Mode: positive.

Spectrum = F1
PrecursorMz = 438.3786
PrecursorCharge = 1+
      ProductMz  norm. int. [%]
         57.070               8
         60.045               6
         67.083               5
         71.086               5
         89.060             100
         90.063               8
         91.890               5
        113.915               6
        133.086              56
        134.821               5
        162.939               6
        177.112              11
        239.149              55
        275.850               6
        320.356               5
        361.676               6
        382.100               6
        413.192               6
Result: Ion C23H52NO6+, likely [M+NH4]+ of C23H48O6; structure open. Estimated probability 0.87. Elutes at 7.7 min.
Peaks:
- m/z 57.070 C4H9+
- m/z 71.086 C5H11+
- m/z 239.149 C10H23O6+
Chance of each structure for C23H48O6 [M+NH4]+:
- 2-[2-[2-[2-(2-tridecoxyethoxy)ethoxy]ethoxy]ethoxy]ethanol, CCCCCCCCCCCCCOCCOCCOCCOCCOCCO (13%)
- CCCCCCCCCCCC(C)OCCOCCOCCOCCOCCO (in silico) (8%)
- CCCCCCCC(CCCCC)OCCOCCOCCOCCOCCO (3%)
- none of these (76%)

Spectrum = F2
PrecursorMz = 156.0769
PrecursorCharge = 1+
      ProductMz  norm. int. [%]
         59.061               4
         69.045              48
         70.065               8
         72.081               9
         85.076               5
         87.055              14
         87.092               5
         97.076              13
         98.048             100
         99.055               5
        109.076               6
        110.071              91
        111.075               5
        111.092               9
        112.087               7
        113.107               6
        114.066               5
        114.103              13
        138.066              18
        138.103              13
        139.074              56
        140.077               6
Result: [M+H]+ of C6H9N3O2, probably histidine, NC(Cc1c[nH]cn1)C(=O)O. Estimated probability 0.76. Elutes at 7.8 min.
Peaks:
- m/z 59.061 C2H7N2+ (C4H3NO2 lost)
- m/z 69.045 C3H5N2+ (C3H5NO2 lost)
- m/z 70.065 C4H8N+ (C2H2N2O2 lost)
- m/z 72.081 C4H10N+ (C2N2O2 lost)
- m/z 85.076 C4H9N2+ (C2HNO2 lost)
- m/z 87.055 C3H7N2O+ (C3H3NO lost)
- m/z 97.076 C5H9N2+ (CHNO2 lost)
- m/z 99.055 C4H7N2O+ (C2H3NO lost)
- m/z 110.071 C5H8N3+ histidine immonium
- m/z 112.087 C5H10N3+ (CO2 lost)
- m/z 114.066 C4H8N3O+ (C2H2O lost)
- m/z 138.066 C6H8N3O+ (H2O lost)
- m/z 139.074 C6H9N3O+•
Chance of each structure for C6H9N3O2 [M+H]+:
- histidine, NC(Cc1c[nH]cn1)C(=O)O (76%)
- none of these (24%)

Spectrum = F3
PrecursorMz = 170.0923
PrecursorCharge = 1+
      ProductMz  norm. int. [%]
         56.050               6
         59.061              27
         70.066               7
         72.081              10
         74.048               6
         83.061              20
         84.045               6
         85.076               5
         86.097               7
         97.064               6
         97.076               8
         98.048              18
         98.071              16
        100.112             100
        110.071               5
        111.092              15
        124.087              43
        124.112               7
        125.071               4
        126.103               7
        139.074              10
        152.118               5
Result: Ion C7H12N3O2+, likely [M+H]+ of C7H11N3O2; structure open. Estimated probability 0.79. Elutes at 7.8 min.
Peaks:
- m/z 56.050 C3H6N+
- m/z 59.061 C2H7N2+
- m/z 70.066 C4H8N+
- m/z 72.081 C4H10N+ (C3H2N2O2 lost)
- m/z 83.061 C4H7N2+ (C3H5NO2 lost)
- m/z 84.045 C4H6NO+ (C3H6N2O lost)
- m/z 85.076 C4H9N2+ (C3H3NO2 lost)
- m/z 86.097 C5H12N+ (C2N2O2 lost)
- m/z 97.076 C5H9N2+ (C2H3NO2 lost)
- m/z 98.071 C4H8N3+ (C3H4O2 lost)
- m/z 110.071 C5H8N3+ (C2H4O2 lost)
- m/z 111.092 C6H11N2+ (CHNO2 lost)
- m/z 124.087 C6H10N3+ (CH2O2 lost)
- m/z 125.071 C6H9N2O+ (CH3NO lost)
- m/z 126.103 C6H12N3+ (CO2 lost)

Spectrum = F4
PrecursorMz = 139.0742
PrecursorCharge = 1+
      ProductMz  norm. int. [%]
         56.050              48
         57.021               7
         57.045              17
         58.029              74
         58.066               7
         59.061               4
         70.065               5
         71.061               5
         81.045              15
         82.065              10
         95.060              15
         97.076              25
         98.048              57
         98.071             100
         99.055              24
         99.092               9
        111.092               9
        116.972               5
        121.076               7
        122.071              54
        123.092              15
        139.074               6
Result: Fragments with one fitting formula: 122.071 C6H8N3+, 99.055 C4H7N2O+, 98.071 C4H8N3+, 97.076 C5H9N2+, 95.060 C5H7N2+, 82.065 C5H8N+, 81.045 C4H5N2+, 71.061 C3H7N2+, 58.066 C3H8N+. Elutes at 7.8 min.

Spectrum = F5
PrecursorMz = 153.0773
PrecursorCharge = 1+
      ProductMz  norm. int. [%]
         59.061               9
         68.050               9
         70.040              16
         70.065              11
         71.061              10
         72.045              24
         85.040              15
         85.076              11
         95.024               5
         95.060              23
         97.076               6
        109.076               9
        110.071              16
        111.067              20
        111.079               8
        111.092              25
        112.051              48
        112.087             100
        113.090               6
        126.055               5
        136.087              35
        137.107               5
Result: Ion formula probably C6H9N4O+. Estimated probability 0.85. Elutes at 7.8 min.
Peaks:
- m/z 59.061 C2H7N2+ (C4H2N2O lost)
- m/z 68.050 C4H6N+ (C2H3N3O lost)
- m/z 70.065 C4H8N+ (C2HN3O lost)
- m/z 71.061 C3H7N2+ (C3H2N2O lost)
- m/z 72.045 C3H6NO+ (C3H3N3 lost)
- m/z 85.040 C3H5N2O+ (C3H4N2 lost)
- m/z 85.076 C4H9N2+ (C2N2O lost)
- m/z 95.024 C4H3N2O+ (C2H6N2 lost)
- m/z 95.060 C5H7N2+ (CH2N2O lost)
- m/z 97.076 C5H9N2+ (CN2O lost)
- m/z 110.071 C5H8N3+ (HNCO lost)
- m/z 111.067 C4H7N4+ (C2H2O lost)
- m/z 112.051 C4H6N3O+ (C2H3N lost)

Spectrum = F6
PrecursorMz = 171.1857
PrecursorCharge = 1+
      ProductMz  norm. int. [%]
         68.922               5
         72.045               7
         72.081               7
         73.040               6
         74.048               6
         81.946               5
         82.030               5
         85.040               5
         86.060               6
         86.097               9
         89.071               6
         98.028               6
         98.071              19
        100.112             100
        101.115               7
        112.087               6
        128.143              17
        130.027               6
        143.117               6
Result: Ion C10H23N2+, likely [M+H]+ of C10H22N2; structure open. Estimated probability 0.84. Elutes at 7.9 min.
Peaks:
- m/z 72.081 C4H10N+ (C6H13N lost)
- m/z 86.097 C5H12N+ (C5H11N lost)
- m/z 100.112 C6H14N+ (C4H9N lost)
- m/z 128.143 C8H18N+ (C2H5N lost)

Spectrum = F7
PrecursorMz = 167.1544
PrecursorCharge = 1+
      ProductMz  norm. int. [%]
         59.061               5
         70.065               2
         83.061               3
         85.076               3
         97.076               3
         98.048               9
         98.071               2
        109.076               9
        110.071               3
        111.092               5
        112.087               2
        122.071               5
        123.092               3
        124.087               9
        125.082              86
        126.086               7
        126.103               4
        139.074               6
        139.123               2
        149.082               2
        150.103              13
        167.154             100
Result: Ion formula probably C10H19N2+. Another ion of the same compound would help confirm this. Elutes at 7.9 min.

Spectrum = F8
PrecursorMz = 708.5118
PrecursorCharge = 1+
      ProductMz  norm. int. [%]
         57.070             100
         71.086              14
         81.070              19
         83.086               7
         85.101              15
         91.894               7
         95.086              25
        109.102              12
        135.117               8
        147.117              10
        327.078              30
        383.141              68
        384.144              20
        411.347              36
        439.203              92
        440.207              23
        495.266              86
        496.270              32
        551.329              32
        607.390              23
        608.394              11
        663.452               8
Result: Fragments with one fitting formula: 147.117 C11H15+, 135.117 C10H15+, 109.102 C8H13+, 95.086 C7H11+, 85.101 C6H13+, 83.086 C6H11+, 81.070 C6H9+, 71.086 C5H11+, 57.070 C4H9+. Elutes at 7.9 min.

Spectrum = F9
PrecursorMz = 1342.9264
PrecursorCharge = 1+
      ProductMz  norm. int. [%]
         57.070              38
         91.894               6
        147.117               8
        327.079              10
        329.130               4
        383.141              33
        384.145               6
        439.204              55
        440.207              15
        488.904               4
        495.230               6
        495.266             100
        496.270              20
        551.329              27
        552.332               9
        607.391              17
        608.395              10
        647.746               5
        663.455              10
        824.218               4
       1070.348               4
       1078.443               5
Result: [2M+NH4]+ of C42H63O4P, probably Tris(2,4-di-tert-butylphenyl)phosphate, CC(C)(C)c1ccc(OP(=O)(Oc2ccc(C(C)(C)C)cc2C(C)(C)C)Oc2ccc(C(C)(C)C)cc2C(C)(C)C)c(C(C)(C)C)c1. Another ion of the same compound would help confirm this. Estimated probability 0.77. Elutes at 7.9 min.
Peaks:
- m/z 57.070 C4H9+ (*C(C)(C)C)
- m/z 147.117 C11H15+
- m/z 327.079 C18H16O4P+
- m/z 329.130 C19H22O3P+
- m/z 383.141 C22H24O4P+
- m/z 439.204 C26H32O4P+
- m/z 495.230 C29H36O5P+
- m/z 495.266 C30H40O4P+

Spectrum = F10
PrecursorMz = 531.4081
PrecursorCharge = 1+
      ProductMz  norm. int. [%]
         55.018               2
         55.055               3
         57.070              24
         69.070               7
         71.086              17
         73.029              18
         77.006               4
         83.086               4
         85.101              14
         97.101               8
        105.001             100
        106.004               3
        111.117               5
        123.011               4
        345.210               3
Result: Likely CCCCCCCCCCCCOC(=O)CCSCCC(=O)OCCCCCCC(O)CCCCC or a close isomer (C30H58O5S, [M+H]+). Likely class: Carboxylic acids and derivatives. Estimated probability 0.87. Elutes at 7.9 min.
Peaks:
- m/z 57.070 C4H9+
- m/z 69.070 C5H9+
- m/z 71.086 C5H11+
- m/z 73.029 C3H5O2+
- m/z 77.006 C2H5OS+
- m/z 85.101 C6H13+
- m/z 97.101 C7H13+
- m/z 105.001 C3H5O2S+
- m/z 111.117 C8H15+
Chance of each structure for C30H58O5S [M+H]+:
- Didodecyl 3,3'-sulphinylbispropionate, CCCCCCCCCCCCOC(=O)CC[S+]([O-])CCC(=O)OCCCCCCCCCCCC (30%)
- CCCCCCCCCCCCOC(=O)CCSCCC(=O)OCCCCCCC(O)CCCCC (5%)
- CCCCCCCCCCCCOC(=O)CCSCC(O)C(=O)OCCCCCCCCCCCC (4%)
- CC(C)CCCCCCCCCOC(=O)CC[S+]([O-])CCC(=O)OCCCCCCCCCC(C)C (in silico) (3%)
- CCCCCCCCCCCCOC(=O)CCSCCC(=O)OCCCCCCCCCCCCO (in silico) (3%)
- none of these (55%)

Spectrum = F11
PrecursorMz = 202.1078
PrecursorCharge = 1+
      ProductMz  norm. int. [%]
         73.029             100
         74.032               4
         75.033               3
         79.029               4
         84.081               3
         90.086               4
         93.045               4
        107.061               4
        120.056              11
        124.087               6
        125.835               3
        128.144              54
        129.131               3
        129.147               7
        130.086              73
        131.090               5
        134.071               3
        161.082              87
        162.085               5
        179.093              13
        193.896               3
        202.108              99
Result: The ion is C9H16NO4+. This scan alone may not settle the call. Estimated probability 0.98. Elutes at 7.9 min.
Peaks:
- m/z 73.029 C3H5O2+
- m/z 130.086 C6H12NO2+ (C3H4O2 lost)
- m/z 202.108 C9H16NO4+ precursor

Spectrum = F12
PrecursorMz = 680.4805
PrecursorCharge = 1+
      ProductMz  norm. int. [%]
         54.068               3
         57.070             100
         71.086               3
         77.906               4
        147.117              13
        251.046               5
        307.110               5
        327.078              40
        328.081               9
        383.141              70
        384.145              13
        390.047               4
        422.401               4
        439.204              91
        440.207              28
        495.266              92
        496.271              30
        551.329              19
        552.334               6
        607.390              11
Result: Ion C42H67NO4P+, likely [M+NH4]+ of C42H63O4P; structure open. Estimated probability 0.95. Elutes at 8.0 min.
Peaks:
- m/z 57.070 C4H9+
- m/z 147.117 C11H15+
- m/z 251.046 C12H12O4P+
- m/z 307.110 C16H20O4P+
- m/z 327.078 C18H16O4P+
- m/z 383.141 C22H24O4P+
- m/z 439.204 C26H32O4P+
- m/z 495.266 C30H40O4P+
- m/z 551.329 C34H48O4P+
- m/z 607.390 C38H56O4P+ (C4H11N lost)
Chance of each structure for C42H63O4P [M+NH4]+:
- Tris(2,4-di-tert-butylphenyl)phosphate, CC(C)(C)c1ccc(OP(=O)(Oc2ccc(C(C)(C)C)cc2C(C)(C)C)Oc2ccc(C(C)(C)C)cc2C(C)(C)C)c(C(C)(C)C)c1 (30%)
- tris(3,5-ditert-butylphenyl) phosphate, CC(C)(C)c1cc(OP(=O)(Oc2cc(C(C)(C)C)cc(C(C)(C)C)c2)Oc2cc(C(C)(C)C)cc(C(C)(C)C)c2)cc(C(C)(C)C)c1 (6%)
- none of these (64%)

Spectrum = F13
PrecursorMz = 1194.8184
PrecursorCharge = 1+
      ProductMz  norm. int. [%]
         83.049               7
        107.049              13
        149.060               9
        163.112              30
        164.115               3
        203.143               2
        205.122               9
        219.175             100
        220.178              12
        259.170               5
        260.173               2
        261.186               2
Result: Tentatively Antioxidant 1010, CC(C)(C)c1cc(CCC(=O)OCC(COC(=O)CCc2cc(C(C)(C)C)c(O)c(C(C)(C)C)c2)(COC(=O)CCc2cc(C(C)(C)C)c(O)c(C(C)(C)C)c2)COC(=O)CCc2cc(C(C)(C)C)c(O)c(C(C)(C)C)c2)cc(C(C)(C)C)c1O or a related isomer (C73H108O12, [M+NH4]+). Estimated probability 0.68. Elutes at 8.1 min.
Peaks:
- m/z 83.049 C5H7O+
- m/z 107.049 C7H7O+
- m/z 149.060 C9H9O2+
- m/z 163.112 C11H15O+
- m/z 205.122 C13H17O2+
- m/z 219.175 C15H23O+
- m/z 259.170 C17H23O2+
Chance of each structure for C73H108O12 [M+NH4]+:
- Antioxidant 1010, CC(C)(C)c1cc(CCC(=O)OCC(COC(=O)CCc2cc(C(C)(C)C)c(O)c(C(C)(C)C)c2)(COC(=O)CCc2cc(C(C)(C)C)c(O)c(C(C)(C)C)c2)COC(=O)CCc2cc(C(C)(C)C)c(O)c(C(C)(C)C)c2)cc(C(C)(C)C)c1O (46%)
- none of these (54%)

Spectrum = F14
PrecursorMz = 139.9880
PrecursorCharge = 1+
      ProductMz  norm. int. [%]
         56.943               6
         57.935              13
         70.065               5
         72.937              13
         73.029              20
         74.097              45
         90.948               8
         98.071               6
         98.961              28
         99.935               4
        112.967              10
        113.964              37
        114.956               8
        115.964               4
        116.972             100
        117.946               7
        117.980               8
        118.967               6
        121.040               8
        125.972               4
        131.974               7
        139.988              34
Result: Likely inorganic or metal-containing ion. Estimated probability 0.80. Elutes at 8.2 min.

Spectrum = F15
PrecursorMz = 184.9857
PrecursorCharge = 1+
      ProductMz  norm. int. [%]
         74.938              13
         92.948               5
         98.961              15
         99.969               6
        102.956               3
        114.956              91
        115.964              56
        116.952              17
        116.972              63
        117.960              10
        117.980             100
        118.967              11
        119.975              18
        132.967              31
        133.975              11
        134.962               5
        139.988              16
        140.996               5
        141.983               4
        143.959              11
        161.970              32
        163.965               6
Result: Likely inorganic or metal-containing ion. Estimated probability 0.80. Elutes at 8.2 min.

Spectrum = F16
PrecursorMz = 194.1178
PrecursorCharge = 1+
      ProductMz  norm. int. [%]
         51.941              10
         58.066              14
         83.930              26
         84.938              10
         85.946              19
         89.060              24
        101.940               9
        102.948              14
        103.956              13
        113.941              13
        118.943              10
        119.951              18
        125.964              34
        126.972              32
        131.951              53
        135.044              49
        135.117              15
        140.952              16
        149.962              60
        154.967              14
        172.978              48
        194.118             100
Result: Ion formula probably C11H16NO2+. This scan alone may not settle the call. Some main peaks are unassigned, so the spectrum may be mixed. Elutes at 8.2 min.

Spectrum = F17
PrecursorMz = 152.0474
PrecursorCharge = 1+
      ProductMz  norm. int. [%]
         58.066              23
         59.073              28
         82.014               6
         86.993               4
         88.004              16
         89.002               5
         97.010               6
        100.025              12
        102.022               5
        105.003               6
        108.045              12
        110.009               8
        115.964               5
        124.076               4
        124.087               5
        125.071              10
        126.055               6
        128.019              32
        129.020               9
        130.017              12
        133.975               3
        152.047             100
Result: Ion formula probably C6H11KNO+. Another ion of the same compound would help confirm this. Elutes at 8.2 min.

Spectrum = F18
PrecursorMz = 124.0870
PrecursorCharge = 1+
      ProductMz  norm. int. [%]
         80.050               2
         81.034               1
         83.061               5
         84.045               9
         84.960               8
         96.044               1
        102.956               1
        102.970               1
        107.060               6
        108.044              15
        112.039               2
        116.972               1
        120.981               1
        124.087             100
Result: The ion is C6H10N3+. Elutes at 8.2 min.

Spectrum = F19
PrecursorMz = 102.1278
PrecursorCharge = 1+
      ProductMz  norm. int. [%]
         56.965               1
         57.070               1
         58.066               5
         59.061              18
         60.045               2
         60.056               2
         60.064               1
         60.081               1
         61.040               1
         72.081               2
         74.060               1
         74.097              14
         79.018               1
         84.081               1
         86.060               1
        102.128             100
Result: The ion is C6H16N+. Elutes at 8.2 min.

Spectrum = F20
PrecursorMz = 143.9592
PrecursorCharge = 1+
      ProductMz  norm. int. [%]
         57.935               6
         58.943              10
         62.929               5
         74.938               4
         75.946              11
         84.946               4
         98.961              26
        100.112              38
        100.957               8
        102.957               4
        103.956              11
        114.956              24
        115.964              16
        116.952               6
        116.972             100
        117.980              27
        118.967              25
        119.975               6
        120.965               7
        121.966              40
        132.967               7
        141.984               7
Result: Likely inorganic or metal-containing ion. Estimated probability 0.80. Elutes at 8.2 min.

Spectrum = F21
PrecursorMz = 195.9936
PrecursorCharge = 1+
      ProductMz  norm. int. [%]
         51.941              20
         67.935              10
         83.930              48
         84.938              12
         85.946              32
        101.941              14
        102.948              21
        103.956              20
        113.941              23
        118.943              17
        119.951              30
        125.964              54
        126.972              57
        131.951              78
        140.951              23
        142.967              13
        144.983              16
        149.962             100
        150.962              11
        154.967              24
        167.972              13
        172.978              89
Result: Likely inorganic or metal-containing ion. Estimated probability 0.80. Elutes at 8.2 min.

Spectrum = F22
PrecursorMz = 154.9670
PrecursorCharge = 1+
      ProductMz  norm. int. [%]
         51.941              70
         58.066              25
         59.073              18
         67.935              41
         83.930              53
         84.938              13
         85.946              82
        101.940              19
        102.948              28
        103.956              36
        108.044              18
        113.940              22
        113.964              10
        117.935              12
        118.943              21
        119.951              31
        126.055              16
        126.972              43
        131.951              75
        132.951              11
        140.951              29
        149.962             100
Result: Likely inorganic or metal-containing ion. Estimated probability 0.80. Elutes at 8.2 min.

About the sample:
Sample origin: Homo sapiens
MS platform: Q Exactive
Material: human milk
